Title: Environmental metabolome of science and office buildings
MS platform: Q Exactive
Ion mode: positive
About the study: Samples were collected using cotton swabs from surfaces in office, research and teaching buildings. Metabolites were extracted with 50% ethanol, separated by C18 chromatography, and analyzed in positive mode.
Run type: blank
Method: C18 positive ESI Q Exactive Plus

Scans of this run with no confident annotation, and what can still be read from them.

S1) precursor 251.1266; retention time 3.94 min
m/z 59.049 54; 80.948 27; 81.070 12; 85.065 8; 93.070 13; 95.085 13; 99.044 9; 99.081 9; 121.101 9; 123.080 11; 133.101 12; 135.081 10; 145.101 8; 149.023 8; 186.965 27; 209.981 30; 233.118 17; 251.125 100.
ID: By mass alone: 145.101 C11H13+, 133.101 C10H13+, 123.080 C8H11O+, 121.101 C9H13+, 99.081 C6H11O+, 99.044 C5H7O2+, 95.085 C7H11+, 93.070 C7H9+, 85.065 C5H9O+, 81.070 C6H9+, 59.049 C3H7O+.

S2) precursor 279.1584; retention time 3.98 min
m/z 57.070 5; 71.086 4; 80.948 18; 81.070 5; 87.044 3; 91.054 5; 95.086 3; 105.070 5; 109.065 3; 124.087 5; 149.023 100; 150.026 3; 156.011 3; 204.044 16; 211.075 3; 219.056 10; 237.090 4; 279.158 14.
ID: C16H23O4+; most likely C16H22O4 as [M+H]+. No structure assigned. Likely class: Benzene and substituted derivatives. A better scan would help confirm this. Estimated probability 0.87.
Structure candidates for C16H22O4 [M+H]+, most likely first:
- Dibutyl phthalate, CCCCOC(=O)c1ccccc1C(=O)OCCCC 10%
- Diisobutyl phthalate, CC(C)COC(=O)c1ccccc1C(=O)OCC(C)C 4%
- O=C1CCC2(CC1)OOC1(O2)C2CC3CC(C2)CC1C3 3%
- MEHP, CCCCC(CC)COC(=O)c1ccccc1C(=O)O 3%
- other 80%
Peaks:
- 57.070 = C4H9+
- 81.070 = C6H9+ (loss of C10H14O4)
- 91.054 = C7H7+ (loss of C9H16O4)
- 105.070 = C8H9+ (loss of C8H14O4)
- 149.023 = C8H5O3+ (loss of C8H18O)
- 279.158 = C16H23O4+ (precursor)

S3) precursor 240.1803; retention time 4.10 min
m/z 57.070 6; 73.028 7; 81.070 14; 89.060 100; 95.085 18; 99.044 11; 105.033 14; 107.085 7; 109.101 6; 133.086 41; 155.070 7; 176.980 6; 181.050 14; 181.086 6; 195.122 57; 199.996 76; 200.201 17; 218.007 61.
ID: C10H26NO5+; most likely C10H22O5 as [M+NH4]+. No structure assigned.

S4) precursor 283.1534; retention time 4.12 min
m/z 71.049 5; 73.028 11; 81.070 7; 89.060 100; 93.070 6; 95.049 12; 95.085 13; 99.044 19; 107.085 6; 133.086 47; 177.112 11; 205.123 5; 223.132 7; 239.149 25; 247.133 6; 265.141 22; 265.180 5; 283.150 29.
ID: Composition C15H23O5+; not identified further. A better scan would help confirm this. Estimated probability 0.94.
Peaks:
- 71.049 = C4H7O+
- 73.028 = C3H5O2+
- 81.070 = C6H9+
- 89.060 = C4H9O2+ (loss of C11H14O3)
- 93.070 = C7H9+ (loss of C8H14O5)
- 95.049 = C6H7O+ (loss of C9H16O4)
- 95.085 = C7H11+ (loss of C8H12O5)
- 99.044 = C5H7O2+ (loss of C10H16O3)
- 107.085 = C8H11+ (loss of C7H12O5)
- 133.086 = C6H13O3+ (loss of C9H10O2)
- 177.112 = C8H17O4+ (loss of C7H6O)
- 205.123 = C13H17O2+ (loss of C2H6O3)
- 223.132 = C13H19O3+ (loss of C2H4O2)
- 247.133 = C15H19O3+ (loss of 2 H2O)
- 283.150 = C15H23O5+ (precursor)

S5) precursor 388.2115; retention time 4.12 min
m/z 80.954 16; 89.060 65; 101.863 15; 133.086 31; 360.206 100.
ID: By mass alone: 133.086 C6H13O3+, 89.060 C4H9O2+. Commonly read as 133.086 (polyethylene glycol unit), 89.060 (polyethylene glycol unit), though other structures fit.

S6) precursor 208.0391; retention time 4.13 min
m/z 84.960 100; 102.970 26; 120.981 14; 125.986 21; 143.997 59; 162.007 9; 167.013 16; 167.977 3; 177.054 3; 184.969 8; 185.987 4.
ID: Probably not a sample metabolite as such: calcium adduct ion, CaC7H10N3O2+. Estimated probability 0.63.

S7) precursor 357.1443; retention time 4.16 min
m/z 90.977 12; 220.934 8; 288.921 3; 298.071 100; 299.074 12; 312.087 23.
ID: Candidate ion formulas, none certain: C19H21N2O5+, score 0.68. Top candidate: [M+H]+ of C19H20N2O5. Assuming C19H21N2O5+: assigned ions: 312.087 C17H14NO5+, 298.071 C16H12NO5+. Losses from the precursor: C2H7N to 312.087, C3H9N to 298.071.

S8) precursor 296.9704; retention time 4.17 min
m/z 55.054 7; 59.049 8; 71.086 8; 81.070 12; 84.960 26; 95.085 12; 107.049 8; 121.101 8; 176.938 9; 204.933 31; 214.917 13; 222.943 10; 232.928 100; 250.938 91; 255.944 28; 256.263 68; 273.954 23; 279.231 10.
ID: Likely inorganic or metal-containing ion. Estimated probability 0.80.

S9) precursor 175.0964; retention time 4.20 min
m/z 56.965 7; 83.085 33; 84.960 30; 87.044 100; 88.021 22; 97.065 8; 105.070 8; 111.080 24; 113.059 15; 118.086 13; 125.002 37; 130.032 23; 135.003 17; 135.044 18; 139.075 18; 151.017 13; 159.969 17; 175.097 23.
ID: C8H15O4+; most likely C8H14O4 as [M+H]+. No structure assigned. Estimated probability 0.78.
Peaks:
- 83.085 = C6H11+ (loss of C2H4O4)
- 87.044 = C4H7O2+ (loss of C4H8O2)
- 97.065 = C6H9O+ (loss of C2H6O3)
- 111.080 = C7H11O+ (loss of CH2O2 + H2O)
- 113.059 = C6H9O2+ (loss of C2H6O2)
- 139.075 = C8H11O2+ (loss of 2 H2O)
- 175.097 = C8H15O4+ (precursor)

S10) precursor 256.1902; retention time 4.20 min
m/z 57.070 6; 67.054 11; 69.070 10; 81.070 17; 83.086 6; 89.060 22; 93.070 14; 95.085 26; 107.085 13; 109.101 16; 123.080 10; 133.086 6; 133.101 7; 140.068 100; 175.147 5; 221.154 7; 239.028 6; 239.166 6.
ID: C14H26NO3+; most likely C14H22O3 as [M+NH4]+. No structure assigned. Estimated probability 0.73.
Peaks:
- 57.070 = C4H9+ (loss of C10H17NO3)
- 67.054 = C5H7+ (loss of C9H19NO3)
- 69.070 = C5H9+ (loss of C9H17NO3)
- 81.070 = C6H9+ (loss of C8H17NO3)
- 83.086 = C6H11+ (loss of C8H15NO3)
- 93.070 = C7H9+ (loss of C7H17NO3)
- 95.085 = C7H11+ (loss of C7H15NO3)
- 107.085 = C8H11+ (loss of C6H15NO3)
- 109.101 = C8H13+ (loss of C6H13NO3)
- 123.080 = C8H11O+ (loss of C6H15NO2)
- 133.101 = C10H13+ (loss of C4H13NO3)
- 175.147 = C13H19+ (loss of CH7NO3)
- 221.154 = C14H21O2+ (loss of H2O + NH3)

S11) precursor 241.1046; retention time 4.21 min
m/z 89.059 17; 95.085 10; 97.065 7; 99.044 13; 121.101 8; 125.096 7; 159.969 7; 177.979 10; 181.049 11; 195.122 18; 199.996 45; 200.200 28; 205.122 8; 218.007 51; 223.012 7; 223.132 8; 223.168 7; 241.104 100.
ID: Composition C10H18NaO5+; not identified further. This ion alone may not settle the call. Much of the strong signal is not assigned to this ion.

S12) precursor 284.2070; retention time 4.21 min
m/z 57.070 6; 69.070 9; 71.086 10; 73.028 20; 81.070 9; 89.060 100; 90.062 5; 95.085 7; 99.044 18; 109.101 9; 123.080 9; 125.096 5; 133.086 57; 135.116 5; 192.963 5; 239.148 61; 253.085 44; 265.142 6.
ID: C12H30NO6+; most likely C12H26O6 as [M+NH4]+. No structure assigned. Estimated probability 0.73.
Peaks:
- 57.070 = C4H9+
- 69.070 = C5H9+
- 71.086 = C5H11+
- 73.028 = C3H5O2+
- 81.070 = C6H9+
- 89.060 = C4H9O2+ (loss of C8H21NO4)
- 95.085 = C7H11+ (loss of C5H19NO6)
- 99.044 = C5H7O2+ (loss of C7H23NO4)
- 109.101 = C8H13+ (loss of C4H17NO6)
- 123.080 = C8H11O+ (loss of C4H19NO5)
- 125.096 = C8H13O+ (loss of C4H17NO5)
- 133.086 = C6H13O3+ (loss of C6H17NO3)
- 135.116 = C10H15+ (loss of C2H15NO6)
- 239.148 = C10H23O6+ (loss of C2H7N)

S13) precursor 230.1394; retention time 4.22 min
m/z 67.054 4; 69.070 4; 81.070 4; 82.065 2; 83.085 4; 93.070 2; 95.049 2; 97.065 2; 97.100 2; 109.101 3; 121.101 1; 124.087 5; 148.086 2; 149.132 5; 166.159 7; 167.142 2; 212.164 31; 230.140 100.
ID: Ion formula probably C12H16N5+. This spectrum alone may not be enough to confirm it.

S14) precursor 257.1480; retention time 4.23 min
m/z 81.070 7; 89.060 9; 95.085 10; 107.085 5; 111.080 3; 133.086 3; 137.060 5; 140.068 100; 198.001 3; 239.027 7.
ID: By mass alone: 107.085 C8H11+, 95.085 C7H11+, 89.060 C4H9O2+, 81.070 C6H9+.

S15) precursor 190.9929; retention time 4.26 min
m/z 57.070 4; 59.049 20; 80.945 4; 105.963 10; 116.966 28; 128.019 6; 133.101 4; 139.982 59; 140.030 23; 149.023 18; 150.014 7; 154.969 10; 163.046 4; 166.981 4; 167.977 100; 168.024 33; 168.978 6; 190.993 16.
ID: Likely inorganic or metal-containing ion. Estimated probability 0.80.
